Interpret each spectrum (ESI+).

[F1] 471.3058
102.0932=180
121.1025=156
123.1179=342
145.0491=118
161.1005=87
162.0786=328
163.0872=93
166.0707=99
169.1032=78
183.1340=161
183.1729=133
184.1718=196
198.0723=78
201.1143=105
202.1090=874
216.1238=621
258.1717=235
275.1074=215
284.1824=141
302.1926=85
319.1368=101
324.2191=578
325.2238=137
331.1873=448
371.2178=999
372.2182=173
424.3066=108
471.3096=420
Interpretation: Small ions: 123.1179 C9H15+, 121.1025 C9H13+. Tentative formulas, best first: C24H43N2O7+ 0.17. It comes off at 4.3 min.

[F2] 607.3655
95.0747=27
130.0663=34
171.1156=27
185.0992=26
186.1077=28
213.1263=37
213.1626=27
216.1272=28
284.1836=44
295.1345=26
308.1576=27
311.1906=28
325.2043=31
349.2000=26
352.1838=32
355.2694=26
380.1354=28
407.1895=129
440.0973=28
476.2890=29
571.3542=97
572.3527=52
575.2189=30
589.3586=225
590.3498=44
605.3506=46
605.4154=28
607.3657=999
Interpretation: Precursor loses H2O to 589.3586. Small ions: 130.0663 C9H8N+. It comes off at 4.1 min.

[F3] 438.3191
99.0467=42
109.1058=45
143.0884=40
145.0500=40
151.0346=43
167.1424=61 "C9H20NaO+"
171.1221=40
178.0524=63
185.0991=53
186.0946=45
189.0892=45
195.1389=158 "C12H19O2+"
214.0648=51
223.1111=93
234.1165=43
239.1467=43
243.0977=44
251.1379=42
256.1672=53
263.1712=51
265.1482=46
285.1598=71
298.2038=579 "C16H28NO4+"
335.1877=45
338.1889=70
338.2292=999 "C17H33NNaO4+"
339.2404=200
340.2532=49
Interpretation: Ion formula probably C23H45NNaO5+. Confidence 0.57. It comes off at 4.3 min.

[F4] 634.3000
130.0514=152 "C5H8NO3+"
131.0499=72 "C9H7O+"
145.0618=108 "C5H9N2O3+"
155.0821=87 "C7H11N2O2+"
160.0054=31
177.0340=999
178.0171=104 "C5H8NO4S+"
179.0316=37
181.0608=393 "C8H9N2O3+"
182.0666=42
193.0272=43
195.0448=64
199.0712=109 "C8H11N2O4+"
209.1184=105 "C12H17O3+"
231.0475=59
241.0883=36
247.0444=50
249.0537=66 "C8H13N2O5S+"
256.0918=225 "C14H14N3S+"
257.0979=92
274.1020=51 "C14H16N3OS+"
275.1951=33
288.0648=148
293.2121=221 "C18H29O3+"
294.2134=60
306.0751=286
322.0691=124
324.0826=52
Interpretation: Ion formula probably C28H48N3O11S+. Confidence 0.81. It comes off at 4.0 min.

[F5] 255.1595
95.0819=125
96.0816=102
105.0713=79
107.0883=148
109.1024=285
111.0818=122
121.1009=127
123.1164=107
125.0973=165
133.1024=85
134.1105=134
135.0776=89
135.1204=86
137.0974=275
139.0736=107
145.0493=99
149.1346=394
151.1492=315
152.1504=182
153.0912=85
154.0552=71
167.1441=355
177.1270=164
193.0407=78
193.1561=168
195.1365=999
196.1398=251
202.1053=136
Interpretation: Precursor loses C6H10O4 to 109.1024. Small ions: 167.1441 C11H19O+, 151.1492 C11H19+, 137.0974 C9H13O+, 133.1024 C10H13+, 125.0973 C8H13O+, 121.1009 C9H13+, 111.0818 C7H11O+, 109.1024 C8H13+, 105.0713 C8H9+, 96.0816 C6H10N+. It comes off at 4.7 min.

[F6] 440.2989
95.0874=56
107.0910=80
109.1017=61 "C8H13+"
139.1104=80
148.1163=60
152.1082=422 "C9H14NO+"
180.0997=333
181.1034=103
185.1008=116
194.1157=98
195.1228=60 "C8H19O5+"
198.1128=529 "C10H16NO3+"
202.1095=128 "C9H16NO4+"
208.1676=82
209.1306=91
214.1199=96
216.1273=100
219.0487=80
236.1643=999 "C14H22NO2+"
237.1645=215 "C18H21+"
239.0570=89 "C11H11O6+"
244.1140=68
254.1756=838 "C14H24NO3+"
255.1768=288
265.1608=69
268.1893=256
283.1715=74
300.1812=336 "C15H26NO5+"
Interpretation: Ion formula probably C24H42NO6+. Confidence 0.69. It comes off at 4.7 min.

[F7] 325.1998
99.0480=64
119.0834=68
121.1070=64
123.1166=73 "C9H15+"
130.1278=75
133.1028=88
137.0561=68
149.0988=120
151.0789=56
159.0823=67
161.0976=65 "C11H13O+"
163.1129=60 "C11H15O+"
167.1051=61
175.0168=62
177.0939=146
177.1299=90
189.0748=57
202.1086=65
205.1198=121
225.1122=999 "C12H17O4+"
226.1156=126
243.0587=111
251.1228=94
287.0949=59
289.1774=59
312.0540=65
323.1302=65
325.1973=119
Interpretation: Ion formula probably C18H29O5+. The call may need more than this one scan. Confidence 0.69. It comes off at 4.4 min.

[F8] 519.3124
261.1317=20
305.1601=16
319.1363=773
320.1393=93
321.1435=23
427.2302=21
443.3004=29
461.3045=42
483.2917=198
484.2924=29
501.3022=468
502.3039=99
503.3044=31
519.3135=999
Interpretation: Precursor loses H2O to 501.3022, 2 H2O to 483.2917. It comes off at 4.0 min.

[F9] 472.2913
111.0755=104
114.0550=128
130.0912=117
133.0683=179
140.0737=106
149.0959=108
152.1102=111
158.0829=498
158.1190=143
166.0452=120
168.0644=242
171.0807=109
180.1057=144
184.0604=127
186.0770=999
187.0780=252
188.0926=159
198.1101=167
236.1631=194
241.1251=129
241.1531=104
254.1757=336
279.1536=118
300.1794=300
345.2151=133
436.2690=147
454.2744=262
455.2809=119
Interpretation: Ion formula probably C24H42NO8+. A better scan would help confirm this. It comes off at 4.7 min.

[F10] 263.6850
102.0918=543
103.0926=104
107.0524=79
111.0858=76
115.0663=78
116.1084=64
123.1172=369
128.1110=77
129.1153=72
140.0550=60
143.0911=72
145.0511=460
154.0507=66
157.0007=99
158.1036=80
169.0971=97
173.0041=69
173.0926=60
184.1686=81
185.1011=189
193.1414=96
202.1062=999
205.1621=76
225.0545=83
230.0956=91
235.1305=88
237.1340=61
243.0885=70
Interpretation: Unassigned. It comes off at 4.1 min.

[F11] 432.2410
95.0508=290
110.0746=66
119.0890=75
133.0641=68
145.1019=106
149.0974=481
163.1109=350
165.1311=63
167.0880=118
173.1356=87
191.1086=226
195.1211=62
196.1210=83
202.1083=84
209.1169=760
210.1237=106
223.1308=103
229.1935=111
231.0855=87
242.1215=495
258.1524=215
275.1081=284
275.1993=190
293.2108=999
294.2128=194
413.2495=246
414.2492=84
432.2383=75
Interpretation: Small ions: 149.0974 C10H13O+, 145.1019 C11H13+. It comes off at 4.2 min.

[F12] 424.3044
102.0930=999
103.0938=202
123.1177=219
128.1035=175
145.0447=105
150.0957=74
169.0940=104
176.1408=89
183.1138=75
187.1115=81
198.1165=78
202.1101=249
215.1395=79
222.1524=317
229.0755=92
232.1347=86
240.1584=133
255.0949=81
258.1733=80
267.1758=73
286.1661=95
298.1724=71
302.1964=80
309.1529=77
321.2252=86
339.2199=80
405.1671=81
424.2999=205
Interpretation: Ion formula probably C24H42NO5+. A better scan would help confirm this. Much of the strong signal is not assigned to this ion. It comes off at 4.7 min.

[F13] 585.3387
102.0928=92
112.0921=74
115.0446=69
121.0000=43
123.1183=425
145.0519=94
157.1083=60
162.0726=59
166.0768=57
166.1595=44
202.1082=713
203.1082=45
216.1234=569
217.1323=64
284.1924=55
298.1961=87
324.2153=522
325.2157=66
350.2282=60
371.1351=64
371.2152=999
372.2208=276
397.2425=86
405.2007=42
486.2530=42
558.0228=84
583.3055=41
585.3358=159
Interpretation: Small ions: 157.1083 C6H13N4O+, 123.1183 C9H15+. It comes off at 4.8 min.

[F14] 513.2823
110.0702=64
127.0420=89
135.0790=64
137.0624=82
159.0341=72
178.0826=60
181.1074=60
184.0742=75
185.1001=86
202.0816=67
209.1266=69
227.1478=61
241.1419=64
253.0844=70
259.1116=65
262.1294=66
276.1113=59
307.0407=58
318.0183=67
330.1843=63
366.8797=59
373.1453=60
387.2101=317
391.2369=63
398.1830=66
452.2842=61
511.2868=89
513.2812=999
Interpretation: Ion formula probably C28H42NaO7+. A better scan would help confirm this. It comes off at 4.6 min.

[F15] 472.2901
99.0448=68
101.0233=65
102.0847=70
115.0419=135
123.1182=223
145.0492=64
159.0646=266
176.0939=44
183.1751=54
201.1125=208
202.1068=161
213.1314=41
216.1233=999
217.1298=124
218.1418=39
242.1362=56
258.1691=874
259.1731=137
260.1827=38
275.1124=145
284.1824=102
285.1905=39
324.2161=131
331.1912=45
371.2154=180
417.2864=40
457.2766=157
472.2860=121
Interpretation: Small ions: 123.1182 C9H15+, 101.0233 C4H5O3+, 99.0448 C5H7O2+. It comes off at 4.2 min.

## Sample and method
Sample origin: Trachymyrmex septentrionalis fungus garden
Mass spectrometer: maXis
Method: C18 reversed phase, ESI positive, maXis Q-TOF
Material: fungus garden
Extract: dichloromethane:methanol 2:1
Title: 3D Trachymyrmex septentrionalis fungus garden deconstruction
